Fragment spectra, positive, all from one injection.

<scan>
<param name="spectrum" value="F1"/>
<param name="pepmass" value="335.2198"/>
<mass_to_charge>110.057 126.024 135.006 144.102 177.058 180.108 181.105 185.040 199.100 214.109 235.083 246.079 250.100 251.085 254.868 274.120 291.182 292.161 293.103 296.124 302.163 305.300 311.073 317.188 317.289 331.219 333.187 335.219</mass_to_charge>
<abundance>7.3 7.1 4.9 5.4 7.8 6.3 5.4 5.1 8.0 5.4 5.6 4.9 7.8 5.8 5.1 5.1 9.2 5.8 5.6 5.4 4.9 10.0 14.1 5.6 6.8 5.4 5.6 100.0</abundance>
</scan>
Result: Tentative composition C18H32NaO4+. A better scan would help confirm this. Retention time: 5.1 min.

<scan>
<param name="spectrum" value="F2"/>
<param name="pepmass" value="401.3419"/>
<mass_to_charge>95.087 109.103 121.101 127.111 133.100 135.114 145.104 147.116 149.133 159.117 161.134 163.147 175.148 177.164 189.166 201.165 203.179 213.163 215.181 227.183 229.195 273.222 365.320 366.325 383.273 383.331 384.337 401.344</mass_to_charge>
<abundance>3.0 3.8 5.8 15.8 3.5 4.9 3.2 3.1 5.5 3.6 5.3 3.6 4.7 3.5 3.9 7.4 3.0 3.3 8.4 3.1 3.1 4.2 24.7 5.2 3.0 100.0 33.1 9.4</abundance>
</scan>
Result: Tentatively 24-oxocholesterol (LMST01010133), CC(C)C(=O)CCC(C)C1CCC2C3CC=C4CC(O)CCC4(C)C3CCC12C or a related isomer (C27H44O2, [M+H]+). Likely class: Steroids and steroid derivatives. (p = 0.58). Retention time: 5.3 min.
Chance of each structure for C27H44O2 [M+H]+: 24-oxocholesterol (LMST01010133), CC(C)C(=O)CCC(C)C1CCC2C3CC=C4CC(O)CCC4(C)C3CCC12C, p=27%; not listed, p=73%
Peaks: 121.101 C9H13+; 127.111 C8H15O+; 149.133 C11H17+; 175.148 C13H19+; 273.222 C19H29O+; 365.320 C27H41+ (2 H2O lost); 383.331 C27H43O+ (H2O lost); 401.344 C27H45O2+ (precursor)

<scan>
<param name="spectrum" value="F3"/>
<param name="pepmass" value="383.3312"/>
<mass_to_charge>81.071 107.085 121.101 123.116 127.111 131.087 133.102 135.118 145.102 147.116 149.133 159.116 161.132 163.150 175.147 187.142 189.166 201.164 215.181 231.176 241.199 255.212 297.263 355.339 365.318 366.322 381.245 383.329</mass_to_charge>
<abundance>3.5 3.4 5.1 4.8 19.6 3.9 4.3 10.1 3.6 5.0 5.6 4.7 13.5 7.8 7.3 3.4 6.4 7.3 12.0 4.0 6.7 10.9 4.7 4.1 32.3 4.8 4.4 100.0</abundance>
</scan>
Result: Ion formula C27H43O+; adduct and structure open. A better scan would help confirm this. Retention time: 5.3 min.

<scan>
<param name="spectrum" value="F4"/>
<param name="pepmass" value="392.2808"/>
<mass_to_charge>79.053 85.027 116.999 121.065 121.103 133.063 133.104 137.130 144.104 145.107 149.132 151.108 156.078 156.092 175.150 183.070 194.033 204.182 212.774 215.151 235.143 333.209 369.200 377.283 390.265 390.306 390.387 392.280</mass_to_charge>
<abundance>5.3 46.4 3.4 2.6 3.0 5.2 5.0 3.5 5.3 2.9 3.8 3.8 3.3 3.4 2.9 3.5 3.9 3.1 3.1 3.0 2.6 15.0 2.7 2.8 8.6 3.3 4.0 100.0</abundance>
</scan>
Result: Tentative composition C23H38NO4+. Retention time: 5.2 min.

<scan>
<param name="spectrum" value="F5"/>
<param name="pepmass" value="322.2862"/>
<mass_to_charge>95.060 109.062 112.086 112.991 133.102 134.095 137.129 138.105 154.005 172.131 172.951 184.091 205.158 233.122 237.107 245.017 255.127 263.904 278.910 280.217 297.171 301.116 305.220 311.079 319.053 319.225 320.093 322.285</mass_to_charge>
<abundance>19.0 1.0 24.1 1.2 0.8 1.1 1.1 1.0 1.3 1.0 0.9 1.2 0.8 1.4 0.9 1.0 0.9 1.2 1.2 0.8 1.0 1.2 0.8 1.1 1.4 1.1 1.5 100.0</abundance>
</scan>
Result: Tentatively histamine-C14:0, CCCCCCCCCCCCCC(=O)NCCc1ncc[nH]1 or a related isomer (C19H35N3O, [M+H]+). A better scan would help confirm this. (p = 0.54). Retention time: 5.1 min.
Chance of each structure for C19H35N3O [M+H]+: histamine-C14:0, CCCCCCCCCCCCCC(=O)NCCc1ncc[nH]1, p=40%; not listed, p=60%
Peaks: 95.060 C5H7N2+; 112.086 C5H10N3+; 322.285 C19H36N3O+ (precursor)

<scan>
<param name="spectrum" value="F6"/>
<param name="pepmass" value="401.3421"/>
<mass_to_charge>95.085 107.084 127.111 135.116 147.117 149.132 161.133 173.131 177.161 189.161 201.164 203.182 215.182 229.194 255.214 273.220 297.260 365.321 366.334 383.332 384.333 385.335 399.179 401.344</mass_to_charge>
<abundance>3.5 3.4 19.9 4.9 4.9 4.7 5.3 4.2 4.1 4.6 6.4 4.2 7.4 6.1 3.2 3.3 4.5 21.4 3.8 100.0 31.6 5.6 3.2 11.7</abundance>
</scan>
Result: Tentatively 24-oxocholesterol (LMST01010133), CC(C)C(=O)CCC(C)C1CCC2C3CC=C4CC(O)CCC4(C)C3CCC12C or a related isomer (C27H44O2, [M+H]+). Likely class: Steroids and steroid derivatives. (p = 0.57). Retention time: 5.3 min.
Chance of each structure for C27H44O2 [M+H]+: 24-oxocholesterol (LMST01010133), CC(C)C(=O)CCC(C)C1CCC2C3CC=C4CC(O)CCC4(C)C3CCC12C, p=26%; not listed, p=74%
Peaks: 127.111 C8H15O+; 135.116 C10H15+; 147.117 C11H15+; 149.132 C11H17+; 161.133 C12H17+; 201.164 C15H21+; 229.194 C17H25+; 365.321 C27H41+ (2 H2O lost); 383.332 C27H43O+ (H2O lost); 401.344 C27H45O2+ (precursor)

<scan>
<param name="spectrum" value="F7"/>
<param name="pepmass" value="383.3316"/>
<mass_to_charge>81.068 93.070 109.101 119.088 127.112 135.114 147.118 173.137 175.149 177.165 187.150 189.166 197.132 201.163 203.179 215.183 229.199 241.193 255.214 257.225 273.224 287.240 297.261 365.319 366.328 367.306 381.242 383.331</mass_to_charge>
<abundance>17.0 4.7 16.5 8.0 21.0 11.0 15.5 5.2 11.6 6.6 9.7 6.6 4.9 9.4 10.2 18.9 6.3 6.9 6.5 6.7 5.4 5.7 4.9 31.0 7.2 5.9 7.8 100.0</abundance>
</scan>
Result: Ion formula C27H43O+; adduct and structure open. Retention time: 5.3 min.

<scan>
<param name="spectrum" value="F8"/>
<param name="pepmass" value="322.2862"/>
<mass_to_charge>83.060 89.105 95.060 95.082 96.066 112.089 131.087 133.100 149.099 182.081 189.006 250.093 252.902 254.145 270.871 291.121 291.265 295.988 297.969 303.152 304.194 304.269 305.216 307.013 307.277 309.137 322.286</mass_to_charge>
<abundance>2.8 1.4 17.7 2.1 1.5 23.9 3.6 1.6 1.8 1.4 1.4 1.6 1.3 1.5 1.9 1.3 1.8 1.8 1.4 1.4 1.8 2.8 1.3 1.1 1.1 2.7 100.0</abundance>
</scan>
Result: Ion C19H36N3O+, likely [M+H]+ of C19H35N3O; structure open. A better scan would help confirm this. (p = 0.83). Retention time: 5.1 min.
Peaks: 83.060 C4H7N2+; 95.060 C5H7N2+; 322.286 C19H36N3O+ (precursor)

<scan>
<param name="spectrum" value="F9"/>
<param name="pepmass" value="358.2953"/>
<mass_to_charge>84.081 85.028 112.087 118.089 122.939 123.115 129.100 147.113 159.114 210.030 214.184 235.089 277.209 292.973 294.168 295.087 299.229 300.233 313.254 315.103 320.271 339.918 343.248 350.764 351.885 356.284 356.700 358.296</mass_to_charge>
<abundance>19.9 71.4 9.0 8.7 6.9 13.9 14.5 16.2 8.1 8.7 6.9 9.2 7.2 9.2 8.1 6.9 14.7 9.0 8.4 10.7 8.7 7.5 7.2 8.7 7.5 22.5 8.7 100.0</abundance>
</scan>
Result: Tentative composition C20H40NO4+. Retention time: 5.1 min.

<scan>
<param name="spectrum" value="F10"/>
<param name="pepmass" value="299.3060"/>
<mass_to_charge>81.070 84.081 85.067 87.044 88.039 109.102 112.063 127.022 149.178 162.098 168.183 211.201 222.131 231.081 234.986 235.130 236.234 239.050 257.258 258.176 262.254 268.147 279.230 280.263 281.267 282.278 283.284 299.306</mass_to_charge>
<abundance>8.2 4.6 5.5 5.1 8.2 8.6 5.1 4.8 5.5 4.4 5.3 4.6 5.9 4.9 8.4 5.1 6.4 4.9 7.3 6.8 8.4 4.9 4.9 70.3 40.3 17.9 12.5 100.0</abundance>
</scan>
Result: Ion C18H39N2O+, likely [M+H]+ of C18H38N2O; structure open. Some main peaks are unassigned, so the spectrum may be mixed. Retention time: 5.1 min.

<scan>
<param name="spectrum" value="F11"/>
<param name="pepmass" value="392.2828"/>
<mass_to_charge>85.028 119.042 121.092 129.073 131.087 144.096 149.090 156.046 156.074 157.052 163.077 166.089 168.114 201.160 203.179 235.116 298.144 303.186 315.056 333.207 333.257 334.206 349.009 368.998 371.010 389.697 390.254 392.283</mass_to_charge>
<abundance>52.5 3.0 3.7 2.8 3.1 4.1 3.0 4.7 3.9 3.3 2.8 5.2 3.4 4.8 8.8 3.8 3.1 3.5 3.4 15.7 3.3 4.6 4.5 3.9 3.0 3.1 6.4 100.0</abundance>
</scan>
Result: Low-mass fragments fit 85.028 C4H5O2+. Ranked ion formulas (unconfirmed): C20H42NO4S+, score 0.12. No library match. Retention time: 5.3 min.

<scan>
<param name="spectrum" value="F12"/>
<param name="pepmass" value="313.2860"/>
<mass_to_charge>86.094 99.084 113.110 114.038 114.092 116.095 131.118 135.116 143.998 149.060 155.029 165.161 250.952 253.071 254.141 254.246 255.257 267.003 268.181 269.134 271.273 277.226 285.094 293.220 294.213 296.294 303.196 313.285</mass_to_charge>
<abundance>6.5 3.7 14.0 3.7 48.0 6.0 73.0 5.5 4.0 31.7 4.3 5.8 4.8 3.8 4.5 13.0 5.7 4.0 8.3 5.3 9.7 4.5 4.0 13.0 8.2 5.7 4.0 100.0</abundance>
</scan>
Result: Ion C18H37N2O2+, likely [M+H]+ of C18H36N2O2; structure open. (p = 0.78). Retention time: 5.3 min.
Chance of each structure for C18H36N2O2 [M+H]+: CCCCCCCCCCCC(=O)NCCCCNC(C)=O (in silico), p=10%; N-(6-amino-1-oxohexan-2-yl)dodecanamide, CCCCCCCCCCCC(=O)NC(C=O)CCCCN, p=3%; not listed, p=87%
Peaks: 114.092 C6H12NO+; 131.118 C6H15N2O+; 271.273 C16H35N2O+ (C2H2O lost); 313.285 C18H37N2O2+ (precursor)

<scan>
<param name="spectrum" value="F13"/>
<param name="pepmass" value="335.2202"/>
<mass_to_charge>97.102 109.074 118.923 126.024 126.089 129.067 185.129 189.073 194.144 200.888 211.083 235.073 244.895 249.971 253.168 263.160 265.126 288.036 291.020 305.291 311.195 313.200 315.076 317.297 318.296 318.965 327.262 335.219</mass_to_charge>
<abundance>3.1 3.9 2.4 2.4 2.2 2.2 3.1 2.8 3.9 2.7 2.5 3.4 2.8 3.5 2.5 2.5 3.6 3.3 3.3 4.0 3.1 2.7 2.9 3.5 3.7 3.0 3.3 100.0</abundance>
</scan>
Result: Tentative composition C18H32NaO4+. A better scan would help confirm this. Retention time: 5.1 min.

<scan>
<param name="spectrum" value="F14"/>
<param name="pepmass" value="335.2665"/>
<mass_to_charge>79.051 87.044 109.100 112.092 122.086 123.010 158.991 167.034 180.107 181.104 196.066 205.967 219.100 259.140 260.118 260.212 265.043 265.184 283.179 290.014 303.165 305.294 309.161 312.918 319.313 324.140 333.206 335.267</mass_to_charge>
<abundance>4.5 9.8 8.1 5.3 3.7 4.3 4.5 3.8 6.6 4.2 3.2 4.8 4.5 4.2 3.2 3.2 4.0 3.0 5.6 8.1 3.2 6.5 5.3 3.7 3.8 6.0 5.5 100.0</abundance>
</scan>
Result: Tentative composition C18H36N2NaO2+. This ion alone may not settle the call. Retention time: 5.3 min.

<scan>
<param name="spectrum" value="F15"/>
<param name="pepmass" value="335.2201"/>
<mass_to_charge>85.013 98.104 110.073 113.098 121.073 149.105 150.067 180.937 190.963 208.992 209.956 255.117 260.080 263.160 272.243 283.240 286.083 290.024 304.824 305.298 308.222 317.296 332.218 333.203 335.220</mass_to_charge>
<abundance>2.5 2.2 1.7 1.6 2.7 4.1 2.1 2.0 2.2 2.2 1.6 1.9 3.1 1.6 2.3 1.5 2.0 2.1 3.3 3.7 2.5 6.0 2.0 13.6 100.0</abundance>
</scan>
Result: Tentative composition C18H32NaO4+. A better scan would help confirm this. Retention time: 5.2 min.

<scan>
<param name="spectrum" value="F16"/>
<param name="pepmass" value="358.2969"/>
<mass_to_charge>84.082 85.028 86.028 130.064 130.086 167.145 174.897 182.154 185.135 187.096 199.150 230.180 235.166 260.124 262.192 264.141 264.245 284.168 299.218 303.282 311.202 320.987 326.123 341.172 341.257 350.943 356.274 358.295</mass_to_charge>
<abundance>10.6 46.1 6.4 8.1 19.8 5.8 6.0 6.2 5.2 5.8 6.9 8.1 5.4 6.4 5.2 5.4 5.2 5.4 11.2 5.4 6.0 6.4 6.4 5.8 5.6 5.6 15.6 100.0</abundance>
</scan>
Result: Tentative composition C20H40NO4+. A better scan would help confirm this. Retention time: 5.1 min.

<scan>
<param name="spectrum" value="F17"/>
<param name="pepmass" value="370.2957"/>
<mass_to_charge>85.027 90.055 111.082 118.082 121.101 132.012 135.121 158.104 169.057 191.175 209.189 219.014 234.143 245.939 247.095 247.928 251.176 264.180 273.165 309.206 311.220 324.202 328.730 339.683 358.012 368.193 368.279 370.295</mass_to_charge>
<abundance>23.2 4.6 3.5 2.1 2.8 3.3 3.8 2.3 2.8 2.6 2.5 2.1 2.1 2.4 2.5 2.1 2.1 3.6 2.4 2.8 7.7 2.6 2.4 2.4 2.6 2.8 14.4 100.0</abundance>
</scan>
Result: Tentative composition C21H40NO4+. Retention time: 5.2 min.

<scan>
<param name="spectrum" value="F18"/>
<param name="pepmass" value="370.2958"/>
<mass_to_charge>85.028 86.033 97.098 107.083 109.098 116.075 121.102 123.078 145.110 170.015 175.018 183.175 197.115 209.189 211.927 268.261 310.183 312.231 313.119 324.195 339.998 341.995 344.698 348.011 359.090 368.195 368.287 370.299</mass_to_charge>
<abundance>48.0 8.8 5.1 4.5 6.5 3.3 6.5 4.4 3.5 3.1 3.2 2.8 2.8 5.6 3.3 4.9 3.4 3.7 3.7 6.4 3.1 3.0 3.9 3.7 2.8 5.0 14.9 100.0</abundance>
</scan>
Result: Low-mass fragments fit 85.028 C4H5O2+. No confident formula. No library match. Retention time: 5.2 min.

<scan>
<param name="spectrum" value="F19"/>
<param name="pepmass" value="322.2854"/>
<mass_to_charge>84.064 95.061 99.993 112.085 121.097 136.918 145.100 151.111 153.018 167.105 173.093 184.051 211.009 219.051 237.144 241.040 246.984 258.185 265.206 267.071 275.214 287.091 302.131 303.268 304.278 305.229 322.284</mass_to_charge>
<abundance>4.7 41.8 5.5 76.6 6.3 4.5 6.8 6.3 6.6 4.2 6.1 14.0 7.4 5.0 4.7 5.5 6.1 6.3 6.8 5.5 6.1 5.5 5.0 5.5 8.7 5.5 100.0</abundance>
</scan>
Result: Ion formula C19H36N3O+; adduct and structure open. Retention time: 5.1 min.

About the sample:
Sample origin: Homo sapiens
Instrument: impact
Run details: method: C18 reverse phase, ESI positive, Maxis Impact HD; material: feces; time: day 2; extract: ethanol-water (9:1); clinical group: healthy
Data set: Malawi Legume Study
Keywords: Stool, metabolomics
MassIVE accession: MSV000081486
